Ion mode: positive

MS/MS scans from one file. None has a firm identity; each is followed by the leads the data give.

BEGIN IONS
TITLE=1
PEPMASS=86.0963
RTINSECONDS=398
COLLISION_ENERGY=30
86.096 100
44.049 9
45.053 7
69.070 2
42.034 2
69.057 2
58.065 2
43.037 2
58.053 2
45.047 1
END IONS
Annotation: Best ion formula, uncertain: C5H12N+. (p = 0.68).
Annotated peaks: 42.034 C2H4N+ (loss of C3H8); 44.049 C2H6N+ (loss of C3H6); 58.065 C3H8N+ (loss of C2H4); 69.070 C5H9+ (loss of NH3); 86.096 C5H12N+ (precursor)
Candidates for C5H11N [M+H]+, with the chance of each: Piperidine, C1CCNCC1 15%; other 85%

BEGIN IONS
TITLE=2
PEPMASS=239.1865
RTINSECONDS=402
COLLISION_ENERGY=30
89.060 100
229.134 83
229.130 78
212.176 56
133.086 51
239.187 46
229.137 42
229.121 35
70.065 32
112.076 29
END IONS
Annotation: Losses from the precursor: HCN to 212.176. Small ions: 112.076 C6H10NO+, 70.065 C4H8N+. No formula scored well. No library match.

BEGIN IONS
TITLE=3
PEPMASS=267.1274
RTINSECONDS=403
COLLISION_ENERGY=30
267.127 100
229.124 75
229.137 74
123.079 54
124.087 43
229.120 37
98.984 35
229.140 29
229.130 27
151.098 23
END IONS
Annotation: Small ions: 151.098 C7H11N4+, 124.087 C6H10N3+. No formula scored well. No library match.

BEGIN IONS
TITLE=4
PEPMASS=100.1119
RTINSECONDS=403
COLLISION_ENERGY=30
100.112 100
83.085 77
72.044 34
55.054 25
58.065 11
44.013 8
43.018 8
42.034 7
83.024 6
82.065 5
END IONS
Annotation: [M+H]+ of C6H13N; best candidate, uncertain: Cyclohexylamine, NC1CCCCC1. This spectrum alone may not be enough to confirm it. (p = 0.54).
Annotated peaks: 42.034 C2H4N+ (loss of C4H10); 55.054 C4H7+ (loss of C2H7N); 58.065 C3H8N+ (loss of C3H6); 83.085 C6H11+ (loss of NH3); 100.112 C6H14N+ (precursor)
Candidates for C6H13N [M+H]+, with the chance of each: Cyclohexylamine, NC1CCCCC1 54%; other 46%

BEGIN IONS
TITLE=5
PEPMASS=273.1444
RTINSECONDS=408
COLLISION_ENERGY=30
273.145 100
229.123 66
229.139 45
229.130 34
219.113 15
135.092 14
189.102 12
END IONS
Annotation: Losses from the precursor: 3 H2O to 219.113. Small ions: 135.092 C8H11N2+. No formula scored well. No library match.

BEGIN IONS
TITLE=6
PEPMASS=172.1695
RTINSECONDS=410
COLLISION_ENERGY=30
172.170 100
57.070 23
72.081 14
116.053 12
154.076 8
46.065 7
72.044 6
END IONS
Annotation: Likely formula C10H21NO ([M+H]+, ion C10H22NO+). (p = 0.88).
Annotated peaks: 46.065 C2H8N+; 57.070 C4H9+; 72.044 C3H6NO+; 72.081 C4H10N+; 172.170 C10H22NO+ (precursor)

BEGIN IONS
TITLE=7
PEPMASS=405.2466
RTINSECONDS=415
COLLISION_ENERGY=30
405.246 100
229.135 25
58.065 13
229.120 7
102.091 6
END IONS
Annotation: Composition C23H34NO5+; not identified further. What was isolated is the M+1 isotope of that ion.

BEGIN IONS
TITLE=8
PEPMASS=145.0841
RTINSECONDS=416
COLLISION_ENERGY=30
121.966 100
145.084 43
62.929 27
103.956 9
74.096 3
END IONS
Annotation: Best ion formula, uncertain: C10H10N+. What was isolated is the M+1 isotope of that ion.

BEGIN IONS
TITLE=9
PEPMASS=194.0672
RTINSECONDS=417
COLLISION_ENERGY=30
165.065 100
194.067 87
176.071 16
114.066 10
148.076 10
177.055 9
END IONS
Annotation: Likely formula C7H7N5O2 ([M+H]+, ion C7H8N5O2+). (p = 0.78).
Annotated peaks: 165.065 C6H7N5O+•; 194.067 C7H8N5O2+ (precursor)
Candidates for C7H7N5O2 [M+H]+, with the chance of each: 2-amino-4-oxo-6,7-dihydro-3H-pteridine-6-carbaldehyde, Nc1nc2c(c(=O)[nH]1)=NC(C=O)CN=2 10%; Toxoflavin, Cn1ncnc2c(=O)n(C)c(=O)nc1-2 4%; 4-amino-7-oxo-6,8-dihydropteridine-5-carbaldehyde, Nc1ncnc2c1N(C=O)CC(=O)N2 3%; other 83%

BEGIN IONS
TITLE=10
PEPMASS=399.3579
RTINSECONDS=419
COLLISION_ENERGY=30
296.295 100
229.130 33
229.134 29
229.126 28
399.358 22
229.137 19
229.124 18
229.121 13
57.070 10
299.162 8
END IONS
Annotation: Likely pendecamaine, CCCCCCCCCCCCCCCC(=O)NCCC[N+](C)(C)CC(=O)[O-] or a close isomer (C23H46N2O3, [M+H]+).

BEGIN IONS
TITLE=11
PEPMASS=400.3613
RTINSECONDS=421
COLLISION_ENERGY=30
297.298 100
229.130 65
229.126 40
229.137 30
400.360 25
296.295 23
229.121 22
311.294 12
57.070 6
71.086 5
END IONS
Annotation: Composition C23H47N2O3+; not identified further. What was isolated is the M+1 isotope of that ion.

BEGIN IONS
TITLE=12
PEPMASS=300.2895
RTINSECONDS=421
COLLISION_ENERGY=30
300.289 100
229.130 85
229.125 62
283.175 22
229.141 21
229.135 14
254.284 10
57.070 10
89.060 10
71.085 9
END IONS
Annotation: Best ion formula, uncertain: C18H38NO2+. Much of the strong signal is not assigned to this ion.

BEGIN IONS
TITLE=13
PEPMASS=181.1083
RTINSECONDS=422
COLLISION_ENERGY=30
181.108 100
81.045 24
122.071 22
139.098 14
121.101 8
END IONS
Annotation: [M+H]+ of C8H12N4O; best candidate, uncertain: N-[(4-amino-2-methylpyrimidin-5-yl)methyl]acetamide, CC(=O)NCc1cnc(C)nc1N. Class: Diazines. (p = 0.55).
Annotated peaks: 81.045 C4H5N2+; 122.071 C6H8N3+ (loss of C2H5NO); 139.098 C6H11N4+ (loss of C2H2O); 181.108 C8H13N4O+ (precursor)
Candidates for C8H12N4O [M+H]+, with the chance of each: N-[(4-amino-2-methylpyrimidin-5-yl)methyl]acetamide, CC(=O)NCc1cnc(C)nc1N 55%; other 45%

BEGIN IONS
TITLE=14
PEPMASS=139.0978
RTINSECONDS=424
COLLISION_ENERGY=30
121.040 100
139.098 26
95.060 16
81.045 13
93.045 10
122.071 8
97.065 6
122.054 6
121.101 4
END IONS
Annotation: Composition C6H11N4+; not identified further. Possibly formed in the source.

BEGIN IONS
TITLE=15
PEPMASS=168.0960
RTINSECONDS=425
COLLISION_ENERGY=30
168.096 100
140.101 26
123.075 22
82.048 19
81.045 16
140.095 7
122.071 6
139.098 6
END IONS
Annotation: Composition C7H11N4O+; not identified further. What was isolated is the M+1 isotope of that ion.
